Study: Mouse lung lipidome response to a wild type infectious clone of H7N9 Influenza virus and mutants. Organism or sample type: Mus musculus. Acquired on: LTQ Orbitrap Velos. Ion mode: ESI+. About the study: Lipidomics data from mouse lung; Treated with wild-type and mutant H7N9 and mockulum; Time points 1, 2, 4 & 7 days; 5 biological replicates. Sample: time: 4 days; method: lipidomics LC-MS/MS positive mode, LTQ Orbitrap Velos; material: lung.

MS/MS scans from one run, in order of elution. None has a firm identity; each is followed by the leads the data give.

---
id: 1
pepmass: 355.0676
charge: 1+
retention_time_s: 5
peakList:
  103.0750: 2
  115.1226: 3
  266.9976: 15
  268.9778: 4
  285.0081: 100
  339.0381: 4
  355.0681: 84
Likely siloxane background ion. (p = 0.95)

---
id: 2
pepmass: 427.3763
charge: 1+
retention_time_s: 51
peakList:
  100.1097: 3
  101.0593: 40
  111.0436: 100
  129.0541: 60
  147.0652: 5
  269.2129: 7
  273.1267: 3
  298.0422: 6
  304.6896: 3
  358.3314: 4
C26H51O4+; most likely C26H50O4 as [M+H]+. No structure assigned. Likely class: Fatty Acyls. (p = 0.99).
Ranked candidates for C26H50O4 [M+H]+: bis(8-methylnonyl) hexanedioate, CC(C)CCCCCCCOC(=O)CCCCC(=O)OCCCCCCCC(C)C (21%); didecyl hexanedioate, CCCCCCCCCCOC(=O)CCCCC(=O)OCCCCCCCCCC (8%); bis(5-methyl-2-propan-2-ylhexyl) hexanedioate, CC(C)CCC(COC(=O)CCCCC(=O)OCC(CCC(C)C)C(C)C)C(C)C (3%); not listed (68%)
Peak formulas, by exact mass: 101.0593 C5H9O2+; 111.0436 C6H7O2+; 129.0541 C6H9O3+; 147.0652 C6H11O4+

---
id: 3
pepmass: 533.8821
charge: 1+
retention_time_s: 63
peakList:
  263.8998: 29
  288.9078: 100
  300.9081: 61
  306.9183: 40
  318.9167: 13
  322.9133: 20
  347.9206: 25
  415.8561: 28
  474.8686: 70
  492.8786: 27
Likely inorganic or metal-containing ion. (p = 0.80)

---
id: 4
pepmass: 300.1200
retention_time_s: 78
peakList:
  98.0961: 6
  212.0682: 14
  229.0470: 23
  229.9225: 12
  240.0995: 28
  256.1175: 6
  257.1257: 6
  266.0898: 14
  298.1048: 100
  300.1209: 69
Precursor loses C2H4O2 to 240.0995. Low-mass fragments fit 98.0961 C6H12N+. Formula: undetermined. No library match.

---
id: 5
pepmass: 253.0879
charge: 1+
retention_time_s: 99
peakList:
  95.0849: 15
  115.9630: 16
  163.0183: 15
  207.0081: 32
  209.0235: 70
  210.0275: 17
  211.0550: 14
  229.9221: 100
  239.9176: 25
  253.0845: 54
Low-mass fragments fit 95.0849 C7H11+. Formula: undetermined. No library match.

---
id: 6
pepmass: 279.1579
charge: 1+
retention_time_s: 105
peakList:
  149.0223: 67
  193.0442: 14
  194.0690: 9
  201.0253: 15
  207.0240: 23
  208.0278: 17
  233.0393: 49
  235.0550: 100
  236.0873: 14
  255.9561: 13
Best ion formula, uncertain: C16H23O4+. A better scan would help confirm this.

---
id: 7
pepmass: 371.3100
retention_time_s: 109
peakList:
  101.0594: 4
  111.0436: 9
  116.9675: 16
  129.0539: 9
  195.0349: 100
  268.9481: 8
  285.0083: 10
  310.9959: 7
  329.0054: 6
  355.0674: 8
Low-mass fragments fit 129.0539 C6H9O3+, 111.0436 C6H7O2+. Formula: undetermined. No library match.

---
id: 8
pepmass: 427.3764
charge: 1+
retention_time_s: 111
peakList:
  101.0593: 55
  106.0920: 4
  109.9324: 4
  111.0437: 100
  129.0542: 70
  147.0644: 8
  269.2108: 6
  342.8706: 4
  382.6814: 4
C26H51O4+; most likely C26H50O4 as [M+H]+. No structure assigned. Likely class: Fatty Acyls. (p = 0.99).
Ranked candidates for C26H50O4 [M+H]+: bis(8-methylnonyl) hexanedioate, CC(C)CCCCCCCOC(=O)CCCCC(=O)OCCCCCCCC(C)C (21%); didecyl hexanedioate, CCCCCCCCCCOC(=O)CCCCC(=O)OCCCCCCCCCC (8%); bis(5-methyl-2-propan-2-ylhexyl) hexanedioate, CC(C)CCC(COC(=O)CCCCC(=O)OCC(CCC(C)C)C(C)C)C(C)C (3%); not listed (68%)
Peak formulas, by exact mass: 101.0593 C5H9O2+; 111.0437 C6H7O2+; 129.0542 C6H9O3+; 147.0644 C6H11O4+; 269.2108 C16H29O3+

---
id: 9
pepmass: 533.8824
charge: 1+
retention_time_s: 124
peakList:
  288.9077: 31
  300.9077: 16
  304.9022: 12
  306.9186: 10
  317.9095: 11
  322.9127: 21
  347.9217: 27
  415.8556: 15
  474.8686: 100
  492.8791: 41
Likely inorganic or metal-containing ion. (p = 0.80)

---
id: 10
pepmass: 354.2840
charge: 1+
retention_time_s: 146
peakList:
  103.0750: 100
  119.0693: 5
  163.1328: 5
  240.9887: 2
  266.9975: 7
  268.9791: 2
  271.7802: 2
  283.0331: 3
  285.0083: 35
Low-mass fragments fit 119.0693 C5H11O3+, 103.0750 C5H11O2+. Formula: undetermined. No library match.

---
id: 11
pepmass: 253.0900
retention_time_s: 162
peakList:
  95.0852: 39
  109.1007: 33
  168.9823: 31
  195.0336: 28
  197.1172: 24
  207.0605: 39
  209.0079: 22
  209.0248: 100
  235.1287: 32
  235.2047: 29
Low-mass fragments fit 109.1007 C8H13+, 95.0852 C7H11+. Formula: undetermined. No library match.

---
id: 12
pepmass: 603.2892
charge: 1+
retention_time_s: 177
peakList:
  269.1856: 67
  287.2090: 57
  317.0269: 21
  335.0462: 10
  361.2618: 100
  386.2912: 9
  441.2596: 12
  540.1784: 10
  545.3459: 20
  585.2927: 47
Best ion formula, uncertain: C29H48O11P+. A better scan would help confirm this.

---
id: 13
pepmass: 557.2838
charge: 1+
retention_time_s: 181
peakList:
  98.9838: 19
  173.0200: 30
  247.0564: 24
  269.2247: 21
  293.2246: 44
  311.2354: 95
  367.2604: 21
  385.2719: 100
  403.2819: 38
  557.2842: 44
Probably LPG 22:6, C28H45O9P, as [M+H]+. (p = 0.85).
Peak formulas, by exact mass: 98.9838 H4O4P+; 173.0200 C3H10O6P+; 247.0564 C6H16O8P+; 269.2247 C20H29+; 293.2246 C22H29+; 311.2354 C22H31O+; 385.2719 C25H37O3+; 403.2819 C25H39O4+; 557.2842 precursor

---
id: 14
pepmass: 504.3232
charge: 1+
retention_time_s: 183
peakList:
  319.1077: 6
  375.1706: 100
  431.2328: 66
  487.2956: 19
Best ion formula, uncertain: C29H47NO4P+. (p = 0.59).
Ranked candidates for C29H43O4P [M+NH4]+: CC(C)(C)c1cc2c(c(C(C)(C)C)c1)OP(=O)(O)Oc1c(cc(C(C)(C)C)cc1C(C)(C)C)C2 (29%); not listed (71%)
Peak formulas, by exact mass: 319.1077 C17H20O4P+; 375.1706 C21H28O4P+; 431.2328 C25H36O4P+ (C4H11N lost); 487.2956 C29H44O4P+ (NH3 lost)

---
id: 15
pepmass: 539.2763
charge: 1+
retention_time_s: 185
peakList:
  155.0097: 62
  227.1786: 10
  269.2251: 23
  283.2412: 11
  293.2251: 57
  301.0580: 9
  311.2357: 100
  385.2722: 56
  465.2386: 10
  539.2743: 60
Best ion formula, uncertain: C28H44O8P+. Another ion of the same compound would help confirm this. (p = 0.55).
Peak formulas, by exact mass: 155.0097 C3H8O5P+; 227.1786 C17H23+; 269.2251 C20H29+; 283.2412 C21H31+; 293.2251 C22H29+; 311.2357 C22H31O+; 385.2722 C25H37O3+; 465.2386 C25H38O6P+ (C3H6O2 lost); 539.2743 precursor

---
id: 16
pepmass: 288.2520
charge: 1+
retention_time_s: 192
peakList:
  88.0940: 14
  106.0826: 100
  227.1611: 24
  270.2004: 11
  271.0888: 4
Best ion formula, uncertain: C16H34NO3+. Some main peaks are unassigned, so the spectrum may be mixed.

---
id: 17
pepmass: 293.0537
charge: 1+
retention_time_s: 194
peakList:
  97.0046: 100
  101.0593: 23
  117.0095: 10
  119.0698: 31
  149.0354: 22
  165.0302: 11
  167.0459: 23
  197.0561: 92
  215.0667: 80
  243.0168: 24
Low-mass fragments fit 119.0698 C5H11O3+, 101.0593 C5H9O2+. Ranked ion formulas (unconfirmed): C7H19O8P2+ 0.47. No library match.

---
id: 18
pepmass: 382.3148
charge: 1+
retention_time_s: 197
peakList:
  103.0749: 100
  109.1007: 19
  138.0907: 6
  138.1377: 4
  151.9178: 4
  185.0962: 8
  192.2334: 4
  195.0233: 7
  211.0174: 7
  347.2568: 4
Low-mass fragments fit 138.0907 C8H12NO+, 109.1007 C8H13+, 103.0749 C5H11O2+. Formula: undetermined. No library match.

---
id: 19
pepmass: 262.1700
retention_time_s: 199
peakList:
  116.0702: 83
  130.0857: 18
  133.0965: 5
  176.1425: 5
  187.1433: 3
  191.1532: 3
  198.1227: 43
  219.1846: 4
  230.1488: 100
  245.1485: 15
Formula: undetermined. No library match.

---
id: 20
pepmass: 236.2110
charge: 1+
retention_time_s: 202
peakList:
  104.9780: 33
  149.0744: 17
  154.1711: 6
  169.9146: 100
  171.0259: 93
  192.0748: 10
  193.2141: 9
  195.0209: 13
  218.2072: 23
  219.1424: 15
Ion formula C14H26N3+; adduct and structure open. A better scan would help confirm this. Some main peaks are unassigned, so the spectrum may be mixed.

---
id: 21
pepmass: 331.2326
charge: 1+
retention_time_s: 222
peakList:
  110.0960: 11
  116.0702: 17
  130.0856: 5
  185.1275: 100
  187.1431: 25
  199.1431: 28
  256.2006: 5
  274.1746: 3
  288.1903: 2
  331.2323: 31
Ranked ion formulas (unconfirmed): C15H31N4O4+ 0.76. Top candidate: [M+H]+ of C15H30N4O4. Assuming C15H31N4O4+: main product ions: 256.2006 C13H26N3O2+, 199.1431 C10H19N2O2+, 187.1431 C9H19N2O2+, 185.1275 C9H17N2O2+, 130.0856 C6H12NO2+, 116.0702 C5H10NO2+, 110.0960 C7H12N+. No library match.

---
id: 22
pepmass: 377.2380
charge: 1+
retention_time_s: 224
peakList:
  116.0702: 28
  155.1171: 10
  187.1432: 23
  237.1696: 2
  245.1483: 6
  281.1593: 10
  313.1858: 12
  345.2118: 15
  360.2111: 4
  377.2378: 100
Tentatively COC(=O)NCCCNCCCCN(CCCNC(=O)OC)C(=O)OC (C16H32N4O6, [M+H]+). (p = 0.70).
Ranked candidates for C16H32N4O6 [M+H]+: COC(=O)NCCCNCCCCN(CCCNC(=O)OC)C(=O)OC (70%); not listed (30%)
Peak formulas, by exact mass: 116.0702 C5H10NO2+; 155.1171 C8H15N2O+; 187.1432 C9H19N2O2+; 237.1696 C11H25O5+; 245.1483 C11H21N2O4+; 281.1593 C13H21N4O3+ (C3H12O3 lost); 313.1858 C14H25N4O4+ (C2H8O2 lost); 345.2118 C15H29N4O5+ (CH4O lost); 360.2111 C16H30N3O6+ (NH3 lost); 377.2378 precursor

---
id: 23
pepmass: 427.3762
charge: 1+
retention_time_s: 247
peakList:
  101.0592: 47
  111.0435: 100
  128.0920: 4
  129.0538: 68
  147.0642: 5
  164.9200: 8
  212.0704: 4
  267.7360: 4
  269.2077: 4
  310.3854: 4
C26H51O4+; most likely C26H50O4 as [M+H]+. No structure assigned. Likely class: Fatty Acyls. (p = 0.99).
Ranked candidates for C26H50O4 [M+H]+: bis(8-methylnonyl) hexanedioate, CC(C)CCCCCCCOC(=O)CCCCC(=O)OCCCCCCCC(C)C (21%); didecyl hexanedioate, CCCCCCCCCCOC(=O)CCCCC(=O)OCCCCCCCCCC (8%); bis(5-methyl-2-propan-2-ylhexyl) hexanedioate, CC(C)CCC(COC(=O)CCCCC(=O)OCC(CCC(C)C)C(C)C)C(C)C (3%); not listed (68%)
Peak formulas, by exact mass: 101.0592 C5H9O2+; 111.0435 C6H7O2+; 129.0538 C6H9O3+; 147.0642 C6H11O4+

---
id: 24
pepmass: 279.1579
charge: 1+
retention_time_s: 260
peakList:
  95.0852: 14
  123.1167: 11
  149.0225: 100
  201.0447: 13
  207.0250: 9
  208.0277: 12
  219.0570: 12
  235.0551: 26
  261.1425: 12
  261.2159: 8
C16H23O4+; most likely C16H22O4 as [M+H]+. No structure assigned. Likely class: Benzene and substituted derivatives. (p = 0.83).
Ranked candidates for C16H22O4 [M+H]+: Dibutyl phthalate, CCCCOC(=O)c1ccccc1C(=O)OCCCC (11%); not listed (89%)
Peak formulas, by exact mass: 95.0852 C7H11+; 123.1167 C9H15+; 149.0225 C8H5O3+

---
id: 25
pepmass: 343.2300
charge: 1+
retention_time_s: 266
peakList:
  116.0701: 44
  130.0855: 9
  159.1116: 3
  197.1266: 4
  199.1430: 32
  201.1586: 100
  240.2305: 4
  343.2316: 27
Best ion formula, uncertain: C16H31N4O4+. (p = 0.66).
Peak formulas, by exact mass: 116.0701 C5H10NO2+; 130.0855 C6H12NO2+; 199.1430 C10H19N2O2+; 201.1586 C10H21N2O2+; 240.2305 C15H30NO+; 343.2316 precursor

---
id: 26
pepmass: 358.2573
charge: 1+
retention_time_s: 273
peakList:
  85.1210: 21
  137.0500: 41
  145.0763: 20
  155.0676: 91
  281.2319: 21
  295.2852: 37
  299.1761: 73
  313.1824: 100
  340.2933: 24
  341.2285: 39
Ion formula C19H36NO5+; adduct and structure open. A better scan would help confirm this. Some main peaks are unassigned, so the spectrum may be mixed.

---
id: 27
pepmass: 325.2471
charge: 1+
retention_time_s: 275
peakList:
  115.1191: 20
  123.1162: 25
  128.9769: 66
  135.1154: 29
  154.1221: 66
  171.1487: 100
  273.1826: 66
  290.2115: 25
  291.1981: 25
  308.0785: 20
Best ion formula, uncertain: C18H33N2O3+.

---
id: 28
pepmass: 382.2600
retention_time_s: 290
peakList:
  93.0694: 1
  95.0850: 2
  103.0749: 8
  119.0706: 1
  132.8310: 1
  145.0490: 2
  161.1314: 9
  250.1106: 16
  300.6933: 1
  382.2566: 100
Low-mass fragments fit 161.1314 C12H17+, 145.0490 C6H9O4+, 103.0749 C5H11O2+, 95.0850 C7H11+, 93.0694 C7H9+. Ranked ion formulas (unconfirmed): C18H40NO5S+ 0.18. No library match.

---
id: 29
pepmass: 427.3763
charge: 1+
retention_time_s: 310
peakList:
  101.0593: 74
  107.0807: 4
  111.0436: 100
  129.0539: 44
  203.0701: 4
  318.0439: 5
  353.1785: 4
C26H51O4+; most likely C26H50O4 as [M+H]+. No structure assigned. Likely class: Fatty Acyls. (p = 0.99).
Ranked candidates for C26H50O4 [M+H]+: bis(8-methylnonyl) hexanedioate, CC(C)CCCCCCCOC(=O)CCCCC(=O)OCCCCCCCC(C)C (21%); didecyl hexanedioate, CCCCCCCCCCOC(=O)CCCCC(=O)OCCCCCCCCCC (8%); bis(5-methyl-2-propan-2-ylhexyl) hexanedioate, CC(C)CCC(COC(=O)CCCCC(=O)OCC(CCC(C)C)C(C)C)C(C)C (3%); not listed (68%)
Peak formulas, by exact mass: 101.0593 C5H9O2+; 111.0436 C6H7O2+; 129.0539 C6H9O3+

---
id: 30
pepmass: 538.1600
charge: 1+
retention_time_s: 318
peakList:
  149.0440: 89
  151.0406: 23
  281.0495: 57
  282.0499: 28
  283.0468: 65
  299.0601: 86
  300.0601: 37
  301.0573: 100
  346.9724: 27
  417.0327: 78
Low-mass fragments fit 149.0440 C5H9O5+. Formula: undetermined. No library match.

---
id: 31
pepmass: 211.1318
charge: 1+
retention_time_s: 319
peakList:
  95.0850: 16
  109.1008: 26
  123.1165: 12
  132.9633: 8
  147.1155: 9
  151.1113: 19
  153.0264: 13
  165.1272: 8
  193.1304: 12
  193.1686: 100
C12H19O3+; most likely C12H18O3 as [M+H]+. No structure assigned.

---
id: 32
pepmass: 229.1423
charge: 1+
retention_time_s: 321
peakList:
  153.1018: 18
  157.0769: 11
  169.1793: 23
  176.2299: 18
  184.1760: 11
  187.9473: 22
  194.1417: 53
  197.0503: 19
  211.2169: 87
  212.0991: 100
Best ion formula, uncertain: C12H21O4+. Another ion of the same compound would help confirm this. Some main peaks are unassigned, so the spectrum may be mixed.

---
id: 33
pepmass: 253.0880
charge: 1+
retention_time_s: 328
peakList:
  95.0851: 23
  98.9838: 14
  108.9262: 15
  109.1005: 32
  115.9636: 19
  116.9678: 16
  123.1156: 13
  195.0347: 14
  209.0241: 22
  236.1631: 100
Low-mass fragments fit 109.1005 C8H13+, 95.0851 C7H11+. Formula: undetermined. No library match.

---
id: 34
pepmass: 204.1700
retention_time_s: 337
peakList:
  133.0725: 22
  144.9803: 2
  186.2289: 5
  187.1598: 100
Ion formula C9H22N3O2+; adduct and structure open. A better scan would help confirm this. Some main peaks are unassigned, so the spectrum may be mixed.
